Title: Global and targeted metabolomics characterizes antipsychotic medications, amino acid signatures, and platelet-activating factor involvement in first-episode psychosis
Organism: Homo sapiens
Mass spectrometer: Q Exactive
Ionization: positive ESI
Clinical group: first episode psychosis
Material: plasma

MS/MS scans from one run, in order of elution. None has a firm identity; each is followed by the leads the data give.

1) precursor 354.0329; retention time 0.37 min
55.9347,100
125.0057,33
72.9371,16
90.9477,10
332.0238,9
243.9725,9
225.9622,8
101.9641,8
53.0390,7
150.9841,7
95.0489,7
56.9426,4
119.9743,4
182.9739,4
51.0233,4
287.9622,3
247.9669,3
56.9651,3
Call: Reads as inorganic or metal-containing ion. Estimated probability 0.80.

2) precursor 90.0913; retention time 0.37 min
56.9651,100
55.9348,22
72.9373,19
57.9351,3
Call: Tentative composition C4H12NO+. This ion alone may not settle the call. Much of the strong signal is not assigned to this ion.

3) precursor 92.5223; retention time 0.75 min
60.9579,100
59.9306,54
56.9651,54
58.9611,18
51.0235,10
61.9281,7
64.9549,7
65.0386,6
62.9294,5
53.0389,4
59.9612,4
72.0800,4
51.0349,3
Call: No confident formula. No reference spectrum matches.

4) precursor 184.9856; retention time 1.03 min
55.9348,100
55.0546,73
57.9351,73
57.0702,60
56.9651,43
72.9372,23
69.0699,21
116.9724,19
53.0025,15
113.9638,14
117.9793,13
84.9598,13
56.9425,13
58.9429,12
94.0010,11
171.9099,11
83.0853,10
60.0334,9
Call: Reads as inorganic or metal-containing ion. Estimated probability 0.80.

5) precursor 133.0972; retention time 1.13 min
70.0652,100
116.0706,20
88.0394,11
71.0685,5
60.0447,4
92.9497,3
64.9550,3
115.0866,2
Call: Neutral losses: NH3 to 116.0706, C2H7N to 88.0394. Assigned ions: 116.0706 C5H10NO2+, 88.0394 C3H6NO2+, 70.0652 C4H8N+. Likely Ornithine, NCCCC(N)C(=O)O (C5H12N2O2, [M+H]+). Class: Carboxylic acids and derivatives. Estimated probability 0.81.
Structure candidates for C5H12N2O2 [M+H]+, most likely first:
Ornithine, NCCCC(N)C(=O)O (0.81)
other (0.19)

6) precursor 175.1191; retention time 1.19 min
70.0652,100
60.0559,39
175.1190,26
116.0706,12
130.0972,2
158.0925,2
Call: Tentatively Arginine, NC(N)=NCCCC(N)C(=O)O (C6H14N4O2, [M+H]+). Class: Carboxylic acids and derivatives. Estimated probability 0.68.
Structure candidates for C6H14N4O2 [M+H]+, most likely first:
Arginine, NC(N)=NCCCC(N)C(=O)O (0.68)
other (0.32)

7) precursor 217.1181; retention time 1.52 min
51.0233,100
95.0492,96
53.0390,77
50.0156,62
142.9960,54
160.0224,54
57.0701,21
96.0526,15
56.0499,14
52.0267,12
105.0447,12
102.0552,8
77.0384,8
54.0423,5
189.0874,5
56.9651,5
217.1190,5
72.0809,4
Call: Tentative composition C9H17N2O4+. This spectrum alone may not be enough to confirm it. Estimated probability 0.69.

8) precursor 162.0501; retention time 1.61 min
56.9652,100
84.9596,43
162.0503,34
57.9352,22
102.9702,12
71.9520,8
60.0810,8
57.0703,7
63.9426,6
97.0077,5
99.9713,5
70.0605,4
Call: No confident formula. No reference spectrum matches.

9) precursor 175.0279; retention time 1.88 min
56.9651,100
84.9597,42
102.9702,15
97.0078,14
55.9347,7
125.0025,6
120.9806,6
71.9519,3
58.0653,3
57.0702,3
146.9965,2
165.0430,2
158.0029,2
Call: Reads as inorganic or metal-containing ion. Estimated probability 0.80.

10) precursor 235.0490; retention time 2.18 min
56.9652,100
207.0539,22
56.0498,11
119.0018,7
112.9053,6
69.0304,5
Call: Neutral losses: CO to 207.0539. Small ions: 56.0498 C3H6N+. No confident formula. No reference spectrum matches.

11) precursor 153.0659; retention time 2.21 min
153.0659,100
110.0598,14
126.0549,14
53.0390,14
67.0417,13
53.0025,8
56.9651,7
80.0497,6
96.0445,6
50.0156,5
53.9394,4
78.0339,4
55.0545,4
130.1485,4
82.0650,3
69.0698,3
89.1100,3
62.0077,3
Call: Neutral losses: HCN to 126.0549, HNCO to 110.0598, C2H5NO2 to 78.0339. Likely N1-Methyl-2-pyridone-5-carboxamide, Cn1cc(C(N)=O)ccc1=O (C7H8N2O2, [M+H]+). Estimated probability 0.88.
Structure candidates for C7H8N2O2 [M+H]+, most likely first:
N1-Methyl-2-pyridone-5-carboxamide, Cn1cc(C(N)=O)ccc1=O (0.88)
other (0.12)

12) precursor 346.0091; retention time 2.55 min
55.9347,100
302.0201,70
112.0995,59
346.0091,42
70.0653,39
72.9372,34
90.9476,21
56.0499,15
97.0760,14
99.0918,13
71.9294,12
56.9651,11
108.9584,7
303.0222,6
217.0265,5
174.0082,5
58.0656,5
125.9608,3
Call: Probably not a sample metabolite as such: iron adduct ion, FeC10H14N2O8+. Estimated probability 0.52.

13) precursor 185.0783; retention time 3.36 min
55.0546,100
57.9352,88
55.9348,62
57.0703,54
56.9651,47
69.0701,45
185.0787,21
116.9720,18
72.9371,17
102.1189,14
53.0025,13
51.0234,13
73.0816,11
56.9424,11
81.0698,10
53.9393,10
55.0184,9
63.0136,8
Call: Tentative composition C7H14NaO4+.

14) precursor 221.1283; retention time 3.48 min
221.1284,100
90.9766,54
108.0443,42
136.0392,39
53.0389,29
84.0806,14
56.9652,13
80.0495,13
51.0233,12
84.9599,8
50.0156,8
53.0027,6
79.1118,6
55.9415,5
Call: Likely formula C12H16N2O2 ([M+H]+, ion C12H17N2O2+). Estimated probability 0.94.
Structure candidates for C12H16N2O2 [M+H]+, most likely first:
4-(piperidin-1-ylamino)benzoic acid, O=C(O)c1ccc(NN2CCCCC2)cc1 (0.06)
1-[(2-nitrophenyl)methyl]piperidine, O=[N+]([O-])c1ccccc1CN1CCCCC1 (0.05)
other (0.89)

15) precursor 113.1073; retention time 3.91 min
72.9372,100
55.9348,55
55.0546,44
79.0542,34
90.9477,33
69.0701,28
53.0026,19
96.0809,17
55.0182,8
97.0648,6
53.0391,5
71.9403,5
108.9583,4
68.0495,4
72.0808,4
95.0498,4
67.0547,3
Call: Neutral losses: NH3 to 96.0809. The ion is C6H13N2+. Much of the strong signal is not assigned to this ion.

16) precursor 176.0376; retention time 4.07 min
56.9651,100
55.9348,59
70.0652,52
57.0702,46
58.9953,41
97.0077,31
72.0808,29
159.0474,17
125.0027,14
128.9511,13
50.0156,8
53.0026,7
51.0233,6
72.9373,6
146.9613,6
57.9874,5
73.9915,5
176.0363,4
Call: Tentative composition C6H10NO3S+. This ion alone may not settle the call. Much of the strong signal is not assigned to this ion.

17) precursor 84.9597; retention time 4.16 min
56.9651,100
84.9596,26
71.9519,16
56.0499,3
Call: Reads as inorganic or metal-containing ion. Estimated probability 0.80.

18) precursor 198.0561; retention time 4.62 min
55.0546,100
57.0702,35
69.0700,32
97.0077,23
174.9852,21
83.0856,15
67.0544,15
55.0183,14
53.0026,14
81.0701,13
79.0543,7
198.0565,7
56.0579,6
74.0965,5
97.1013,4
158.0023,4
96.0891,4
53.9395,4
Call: No confident formula. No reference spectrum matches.

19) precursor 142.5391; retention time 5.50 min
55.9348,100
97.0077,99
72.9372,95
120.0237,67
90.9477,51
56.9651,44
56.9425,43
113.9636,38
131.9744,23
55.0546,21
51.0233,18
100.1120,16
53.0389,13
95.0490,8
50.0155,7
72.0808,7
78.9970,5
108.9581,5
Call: No confident formula. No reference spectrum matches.

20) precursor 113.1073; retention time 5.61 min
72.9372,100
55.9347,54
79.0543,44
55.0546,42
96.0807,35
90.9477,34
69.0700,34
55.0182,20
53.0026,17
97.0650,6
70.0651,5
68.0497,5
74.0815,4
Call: Neutral losses: NH3 to 96.0807. Peaks explained: 96.0807 C6H10N+, 69.0700 C5H9+, 55.0546 C4H7+. The ion is C6H13N2+. Much of the strong signal is not assigned to this ion.

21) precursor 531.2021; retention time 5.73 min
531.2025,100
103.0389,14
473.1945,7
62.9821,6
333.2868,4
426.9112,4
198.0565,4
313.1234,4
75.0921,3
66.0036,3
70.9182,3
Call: Small ions: 103.0389 C4H7O3+, 75.0921 C3H11N2+. No confident formula. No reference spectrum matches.

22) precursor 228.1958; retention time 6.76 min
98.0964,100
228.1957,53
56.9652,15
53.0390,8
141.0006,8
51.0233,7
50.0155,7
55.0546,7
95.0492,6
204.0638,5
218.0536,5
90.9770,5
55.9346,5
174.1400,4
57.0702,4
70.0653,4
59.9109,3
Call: Likely formula C13H25NO2 ([M+H]+, ion C13H26NO2+). Estimated probability 0.70.

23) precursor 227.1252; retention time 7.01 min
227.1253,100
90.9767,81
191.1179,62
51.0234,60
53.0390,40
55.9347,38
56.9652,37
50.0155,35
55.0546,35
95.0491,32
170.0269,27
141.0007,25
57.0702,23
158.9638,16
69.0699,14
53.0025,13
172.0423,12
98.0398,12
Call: Small ions: 69.0699 C5H9+, 57.0702 C4H9+, 55.0546 C4H7+. No confident formula. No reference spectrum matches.

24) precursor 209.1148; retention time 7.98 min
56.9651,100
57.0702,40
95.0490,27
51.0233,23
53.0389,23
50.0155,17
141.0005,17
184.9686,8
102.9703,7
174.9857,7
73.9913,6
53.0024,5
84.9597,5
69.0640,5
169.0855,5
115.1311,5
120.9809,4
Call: Tentative composition C10H18NaO3+. This spectrum alone may not be enough to confirm it. Estimated probability 0.68.

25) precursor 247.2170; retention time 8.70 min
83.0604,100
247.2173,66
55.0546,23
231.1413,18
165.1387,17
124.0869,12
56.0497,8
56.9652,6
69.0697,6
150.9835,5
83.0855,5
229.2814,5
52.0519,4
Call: Fragment formulas: 165.1387 C10H17N2+, 83.0604 C4H7N2+, 56.0497 C3H6N+, 55.0546 C4H7+. Tentative composition C16H27N2+. Estimated probability 0.87.
Structure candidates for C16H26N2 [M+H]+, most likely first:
2-(dicyclohexylamino)but-2-enenitrile, CC=C(C#N)N(C1CCCCC1)C1CCCCC1 (0.08)
3-(dicyclohexylamino)but-2-enenitrile, CC(=CC#N)N(C1CCCCC1)C1CCCCC1 (0.05)
other (0.87)
